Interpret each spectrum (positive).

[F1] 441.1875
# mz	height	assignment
70.066	11	C4H8N+
72.081	18	C4H10N+
84.081	3
105.001	3
116.017	11
117.034	10	C8H5O+
144.012	6
145.029	53	C9H5O2+
149.060	3
150.092	7	C9H12NO+
162.022	18
167.118	8	C9H15N2O+
177.055	100	C10H9O3+
191.074	4
211.108	3
212.092	6	C10H14NO4+
213.124	5	C10H17N2O3+
229.119	3
248.091	5
265.140	6	C10H21N2O6+ (C10H8O3 lost)
279.145	3
343.166	17	C19H23N2O4+ (CH6O5 lost)
441.189	30	C20H29N2O9+ (precursor)
Assignment: Best ion formula, uncertain: C20H29N2O9+. The call may need more than this one scan. Eluted at 7.7 min.
Ranked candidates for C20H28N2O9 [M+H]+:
- NC(Cc1ccc(O)cc1)C(=O)N1CCCC1C(=O)OCC1OC(O)C(O)C(O)C1O: 6%
- O=C(O)C1CCCN1C(=O)C(Cc1ccc(O)cc1)NCC1(O)OC(CO)C(O)C1O (in silico): 4%
- not listed: 90%

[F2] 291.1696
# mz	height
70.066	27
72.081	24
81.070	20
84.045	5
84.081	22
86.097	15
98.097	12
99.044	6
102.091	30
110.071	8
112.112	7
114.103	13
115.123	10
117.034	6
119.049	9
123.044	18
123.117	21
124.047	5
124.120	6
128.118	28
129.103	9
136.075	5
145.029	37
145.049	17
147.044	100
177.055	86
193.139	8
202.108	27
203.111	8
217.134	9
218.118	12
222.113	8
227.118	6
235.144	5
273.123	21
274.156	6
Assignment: By mass alone: 129.103 C6H13N2O+, 128.118 C6H14N3+, 123.117 C9H15+, 123.044 C7H7O2+, 115.123 C6H15N2+, 114.103 C5H12N3+, 112.112 C7H14N+, 110.071 C5H8N3+, 102.091 C5H12NO+, 99.044 C5H7O2+, 98.097 C6H12N+, 86.097 C5H12N+, 84.081 C5H10N+, 81.070 C6H9+, 72.081 C4H10N+, 70.066 C4H8N+. Often a marker: 84.081 (lysine or pipecolate immonium), 70.066 (proline immonium); isomers are possible. No formula scored well. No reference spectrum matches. Eluted at 7.7 min.

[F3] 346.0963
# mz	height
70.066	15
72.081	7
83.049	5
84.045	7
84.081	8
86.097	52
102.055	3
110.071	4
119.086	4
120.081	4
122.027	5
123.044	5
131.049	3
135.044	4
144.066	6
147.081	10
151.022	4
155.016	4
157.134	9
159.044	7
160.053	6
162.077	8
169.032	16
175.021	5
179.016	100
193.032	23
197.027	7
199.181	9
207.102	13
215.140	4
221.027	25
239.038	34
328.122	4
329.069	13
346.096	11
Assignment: Mass differences fit NH3 to 329.069. Formula candidates: C14H20NO7S+ 0.89. If C14H20NO7S+: peaks explained: 329.069 C14H17O7S+, 239.038 C11H11O4S+, 221.027 C11H9O3S+, 207.102 C12H15O3+, 197.027 C9H9O3S+, 193.032 C10H9O2S+, 179.016 C9H7O2S+, 175.021 C10H7OS+, 169.032 C8H9O2S+, 159.044 C10H7O2+, 147.081 C10H11O+, 144.066 C6H10NO3+, 123.044 C7H7O2+, 122.027 C3H8NO2S+, 120.081 C8H10N+, 86.097 C5H12N+, 84.081 C5H10N+, 84.045 C4H6NO+, 83.049 C5H7O+, 72.081 C4H10N+, 70.066 C4H8N+. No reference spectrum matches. Eluted at 7.6 min.

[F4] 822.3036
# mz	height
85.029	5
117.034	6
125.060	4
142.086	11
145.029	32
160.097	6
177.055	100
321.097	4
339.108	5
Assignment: By mass alone: 160.097 C7H14NO3+, 142.086 C7H12NO2+. No formula scored well. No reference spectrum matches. Eluted at 7.5 min.

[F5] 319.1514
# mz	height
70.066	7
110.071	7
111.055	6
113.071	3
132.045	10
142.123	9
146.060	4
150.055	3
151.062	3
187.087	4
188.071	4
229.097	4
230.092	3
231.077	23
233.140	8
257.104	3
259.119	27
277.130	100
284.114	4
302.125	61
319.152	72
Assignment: Mass differences fit NH3 to 302.125. Formula candidates: C14H19N6O3+ 0.72. The first would be C14H18N6O3 as [M+H]+. If C14H19N6O3+: fragment formulas: 302.125 C14H16N5O3+, 284.114 C14H14N5O2+, 277.130 C13H17N4O3+, 259.119 C13H15N4O2+, 233.140 C12H17N4O+, 231.077 C12H11N2O3+, 146.060 C9H8NO+, 142.123 C8H16NO+, 132.045 C8H6NO+, 111.055 C5H7N2O+, 110.071 C5H8N3+, 70.066 C4H8N+. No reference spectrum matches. Eluted at 7.7 min.

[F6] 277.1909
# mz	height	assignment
70.066	6	C4H8N+
72.081	18	C4H10N+
91.054	14	C7H7+ (C9H18N2O2 lost)
114.103	18
115.087	6	C5H11N2O+ (C11H14O lost)
119.049	6	C8H7O+ (C8H18N2O lost)
120.081	10	C8H10N+ (C8H15NO2 lost)
142.123	11	C8H16NO+ (C8H9NO lost)
147.044	100	C9H7O2+ (C7H18N2 lost)
190.123	42	C12H16NO+ (C4H9NO lost)
217.072	3
217.134	9	C13H17N2O+ (C3H8O lost)
218.118	9	C13H16NO2+ (C3H9N lost)
260.139	13
277.192	47	C16H25N2O2+ (precursor)
Assignment: Ion C16H25N2O2+, likely [M+H]+ of C16H24N2O2; structure open. This scan alone may not settle the call. Eluted at 7.8 min.

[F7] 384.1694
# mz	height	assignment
70.066	23	C4H8N+
72.081	4	C4H10N+
83.086	100	C6H11+
84.081	5	C5H10N+
86.097	6	C5H12N+
86.990	4
101.096	19	C6H13O+
102.091	3
105.001	9	C3H5O2S+
110.071	8
142.123	14	C8H16NO+
205.050	7	C11H9O4+ (C4H21NO4S lost)
205.090	35	C9H17O3S+ (C6H13NO5 lost)
208.033	4
222.116	4	C9H20NO3S+ (C6H10O5 lost)
288.127	3
300.126	33	C14H22NO4S+ (CH8O4 lost)
330.136	4
348.148	16	C15H26NO6S+ (2 H2O lost)
366.159	14	C15H28NO7S+ (H2O lost)
Assignment: Best ion formula, uncertain: C15H30NO8S+. This scan alone may not settle the call. Eluted at 7.8 min.
Ranked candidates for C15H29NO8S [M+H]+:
- NC(CSCCCCCCOC1OC(CO)C(O)C(O)C1O)C(=O)O (in silico): 11%
- not listed: 89%

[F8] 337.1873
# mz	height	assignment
72.081	11	C4H10N+
74.060	3
91.054	6	C7H7+
114.103	20	C5H12N3+
115.087	3
119.049	17	C8H7O+
130.065	4
131.129	8	C5H15N4+
144.081	4
146.060	10	C9H8NO+ (C7H17N3O3 lost)
147.044	21	C9H7O2+ (C7H18N4O2 lost)
156.081	3
161.024	4
175.039	55	C10H7O3+ (C6H18N4O lost)
188.071	9	C11H10NO2+ (C5H15N3O2 lost)
193.050	8	C10H9O4+ (C6H16N4 lost)
207.066	100	C11H11O4+ (C5H14N4 lost)
229.097	8	C13H13N2O2+ (C3H12N2O2 lost)
302.102	6
320.161	8	C16H22N3O4+ (NH3 lost)
337.187	81	C16H25N4O4+ (precursor)
Assignment: Likely Sinapoylagmatine, COc1cc(C=CC(=O)NCCCCN=C(N)N)cc(OC)c1O or a close isomer (C16H24N4O4, [M+H]+). Likely class: Cinnamic acids and derivatives. Eluted at 7.7 min.
Ranked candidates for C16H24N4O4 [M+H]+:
- Sinapoylagmatine, COc1cc(C=CC(=O)NCCCCN=C(N)N)cc(OC)c1O: 17%
- not listed: 83%

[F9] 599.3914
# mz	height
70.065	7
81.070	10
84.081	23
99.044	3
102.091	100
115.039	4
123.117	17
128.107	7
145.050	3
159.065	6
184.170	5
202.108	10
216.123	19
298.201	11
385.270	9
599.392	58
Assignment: Formula candidates: C31H55N2O9+ 0.55. If C31H55N2O9+: assigned ions: 385.270 C20H37N2O5+, 298.201 C16H28NO4+, 216.123 C10H18NO4+, 202.108 C9H16NO4+, 184.170 C11H22NO+, 159.065 C7H11O4+, 128.107 C7H14NO+, 123.117 C9H15+, 102.091 C5H12NO+, 84.081 C5H10N+, 81.070 C6H9+, 70.065 C4H8N+. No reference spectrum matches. Eluted at 7.8 min.

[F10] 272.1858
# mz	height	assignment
70.065	7	C4H8N+
72.081	9	C4H10N+
81.034	2	C5H5O+ (C9H21NO3 lost)
81.070	18	C6H9+ (C8H17NO4 lost)
84.045	3	C4H6NO+ (C10H20O3 lost)
84.081	14	C5H10N+ (C9H16O4 lost)
85.029	2	C4H5O2+ (C10H21NO2 lost)
86.097	13	C5H12N+ (C9H14O4 lost)
91.054	2	C7H7+ (C7H19NO4 lost)
93.070	2	C7H9+ (C7H17NO4 lost)
95.049	1	C6H7O+ (C8H19NO3 lost)
95.086	5	C7H11+ (C7H15NO4 lost)
97.028	1	C5H5O2+ (C9H21NO2 lost)
98.060	2	C5H8NO+ (C9H18O3 lost)
98.096	2	C6H12N+ (C8H14O4 lost)
100.076	3	C5H10NO+ (C9H16O3 lost)
105.070	2	C8H9+ (C6H17NO4 lost)
110.071	4
112.112	1	C7H14N+ (C7H12O4 lost)
115.039	8	C5H7O3+ (C9H19NO lost)
120.081	2	C8H10N+ (C6H16O4 lost)
121.065	2	C8H9O+ (C6H17NO3 lost)
123.081	2	C8H11O+ (C6H15NO3 lost)
123.117	30	C9H15+ (C5H11NO4 lost)
129.102	1
130.086	2	C6H12NO2+ (C8H14O2 lost)
133.050	1	C5H9O4+ (C9H17N lost)
133.102	3	C10H13+ (C4H13NO4 lost)
140.144	8	C9H18N+ (C5H8O4 lost)
150.092	2
156.138	2	C9H18NO+ (C5H8O3 lost)
161.012	2
184.170	5	C11H22NO+ (C3H4O3 lost)
237.007	2
255.244	1
272.186	100	C14H26NO4+ (precursor)
Assignment: Tentatively CC1(C)CC(OC(=O)CCCC(=O)O)CC(C)(C)N1 (C14H25NO4, [M+H]+). Eluted at 7.8 min.
Ranked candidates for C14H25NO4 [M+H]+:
- CC1(C)CC(OC(=O)CCCC(=O)O)CC(C)(C)N1: 61%
- CC(CC(=O)OC1CC(C)(C)NC(C)(C)C1)C(=O)O: 4%
- COC(=O)CCC(=O)OC1CC(C)(C)NC(C)(C)C1: 3%
- not listed: 32%

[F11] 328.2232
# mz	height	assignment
70.066	77	C4H8N+
72.081	62	C4H10N+
82.065	6	C5H8N+
84.045	5	C4H6NO+
84.081	14	C5H10N+
86.097	86	C5H12N+
97.011	8
100.076	3
104.071	4
110.071	8	C5H8N3+
113.071	3
116.071	100	C5H10NO2+
120.081	4	C8H10N+
129.102	4	C6H13N2O+ (C10H17NO3 lost)
147.081	5	C10H11O+ (C6H19N3O3 lost)
166.086	5	C9H12NO2+ (C7H18N2O2 lost)
177.055	3
179.034	5	C9H7O4+ (C7H23N3 lost)
185.165	46	C10H21N2O+ (C6H9NO3 lost)
186.059	11
207.101	5
213.160	19	C11H21N2O2+ (C5H9NO2 lost)
215.140	20	C10H19N2O3+ (C6H11NO lost)
229.155	5	C11H21N2O3+ (C5H9NO lost)
328.223	5	C16H30N3O4+ (precursor)
Assignment: [M+H]+ of C16H29N3O4; a weak lead is Leu-Val-Pro, CC(C)CC(N)C(=O)NC(C(=O)N1CCCC1C(=O)O)C(C)C or something close to it. Likely class: Carboxylic acids and derivatives. Eluted at 7.7 min.
Ranked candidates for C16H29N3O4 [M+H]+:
- Ile-Val-Pro, CCC(C)C(N)C(=O)NC(C(=O)N1CCCC1C(=O)O)C(C)C: 14%
- Leu-Val-Pro, CC(C)CC(N)C(=O)NC(C(=O)N1CCCC1C(=O)O)C(C)C: 6%
- Val-Ile-Pro, CCC(C)C(NC(=O)C(N)C(C)C)C(=O)N1CCCC1C(=O)O: 6%
- not listed: 74%

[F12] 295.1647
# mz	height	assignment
72.081	4	C4H10N+
89.107	4
91.054	14	C7H7+
119.049	27	C8H7O+ (C7H16N2O3 lost)
136.076	58	C8H10NO+ (C7H13NO3 lost)
147.044	24	C9H7O2+ (C6H16N2O2 lost)
175.039	54
207.065	100	C11H11O4+ (C4H12N2 lost)
278.139	6	C15H20NO4+ (NH3 lost)
295.165	14	C15H23N2O4+ (precursor)
Assignment: Tentatively Sinapoylputrescine, COc1cc(C=CC(=O)NCCCCN)cc(OC)c1O (C15H22N2O4, [M+H]+). Eluted at 7.7 min.
Ranked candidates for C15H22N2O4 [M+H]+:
- Sinapoylputrescine, COc1cc(C=CC(=O)NCCCCN)cc(OC)c1O: 64%
- not listed: 36%

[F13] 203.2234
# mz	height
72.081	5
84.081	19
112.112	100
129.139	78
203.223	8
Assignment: [M+H]+ of C10H26N4: Spermine, NCCCNCCCCNCCCN. Much of the strong signal is not assigned to this ion. Eluted at 7.8 min.

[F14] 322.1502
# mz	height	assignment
70.065	3
72.081	36	C4H10N+
73.084	10
81.034	9	C5H5O+
86.097	8	C5H12N+
97.029	4
117.034	4	C8H5O+
128.107	5	C7H14NO+ (C6H10O7 lost)
135.044	11	C8H7O2+ (C5H17NO6 lost)
136.048	8
142.123	20	C8H16NO+ (C5H8O7 lost)
143.126	15
145.029	12	C9H5O2+ (C4H19NO6 lost)
146.032	11
159.150	20
160.153	16
163.039	100	C9H7O3+ (C4H17NO5 lost)
164.043	95
164.107	10	C10H14NO+ (C3H10O7 lost)
224.129	12	C12H18NO3+ (CH6O5 lost)
234.113	7
235.116	21
244.118	8	C11H18NO5+ (C2H6O3 lost)
286.128	28	C13H20NO6+ (2 H2O lost)
304.139	8	C13H22NO7+ (H2O lost)
322.149	7	C13H24NO8+ (precursor)
Assignment: Ion C13H24NO8+, likely [M+H]+ of C13H23NO8; structure open. This scan alone may not settle the call. Eluted at 7.6 min.
Ranked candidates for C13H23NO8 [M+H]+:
- COC(=O)C(CC(C)C)NC(=O)C1OC(O)C(O)C(O)C1O (in silico): 7%
- COC(=O)C(CC(C)C)NC(=O)C(O)C(O)C(O)C(O)C=O (in silico): 3%
- not listed: 90%

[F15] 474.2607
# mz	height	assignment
72.081	6	C4H10N+
100.076	6	C5H10NO+
123.044	41	C7H7O2+ (*Cc1ccc(O)c(O)c1)
165.055	29	C9H9O3+ (*C(=O)CCc1ccc(O)c(O)c1)
222.113	100	C12H16NO3+ (*CCCNC(=O)CCc1ccc(O)c(O)c1)
236.128	8	C13H18NO3+ (*CCCCNC(=O)CCc1ccc(O)c(O)c1)
474.260	85	C25H36N3O6+ (precursor)
Assignment: [M+H]+ of C25H35N3O6, probably Di-dihydrocaffeoyl spermidine, O=C(CCc1ccc(O)c(O)c1)NCCCCNCCCNC(=O)CCc1ccc(O)c(O)c1. Likely class: Phenols. Eluted at 7.8 min.
Ranked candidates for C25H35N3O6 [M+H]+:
- Di-dihydrocaffeoyl spermidine, O=C(CCc1ccc(O)c(O)c1)NCCCCNCCCNC(=O)CCc1ccc(O)c(O)c1: 82%
- NCCCCN(CCCNC(=O)CCc1ccc(O)c(O)c1)C(=O)CCc1ccc(O)c(O)c1: 6%
- NCCCNCCCCN(C(=O)CCc1ccc(O)c(O)c1)C(=O)CCc1ccc(O)c(O)c1: 3%
- NCCCN(CCCCNC(=O)CCc1ccc(O)c(O)c1)C(=O)CCc1ccc(O)c(O)c1: 3%
- not listed: 6%

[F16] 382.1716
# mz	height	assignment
70.066	7	C4H8N+
72.045	4	C3H6NO+
72.081	4	C4H10N+
84.081	4	C5H10N+
85.029	4	C4H5O2+
85.065	3
86.097	4
90.055	62	C3H8NO2+
98.024	5	C4H4NO2+
103.076	4	C5H11O2+
110.072	7
116.034	10	C4H6NO3+
124.076	9	C7H10NO+
142.087	4	C7H12NO2+
184.097	16	C9H14NO3+ (C6H14O7 lost)
202.108	26	C9H16NO4+ (C6H12O6 lost)
220.119	100	C9H18NO5+ (C6H10O5 lost)
Assignment: [M+H]+ of C15H27NO10; a weak lead is CC(C)(COC1OC(CO)C(O)C(O)C1O)C(O)C(=O)NCCC(=O)O or something close to it. Likely class: Fatty Acyls. Eluted at 7.5 min.
Ranked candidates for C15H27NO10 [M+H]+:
- CC(C)(COC1OC(CO)C(O)C(O)C1O)C(O)C(=O)NCCC(=O)O: 23%
- not listed: 77%

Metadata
Species: Solanum lycopersicum
MS platform: Q Exactive
Sample: material: Core; extract: methanol-water (1:1); method: Scherzo column, positive ESI, Q Exactive
Title: Tomato Endophyte Positive Mode
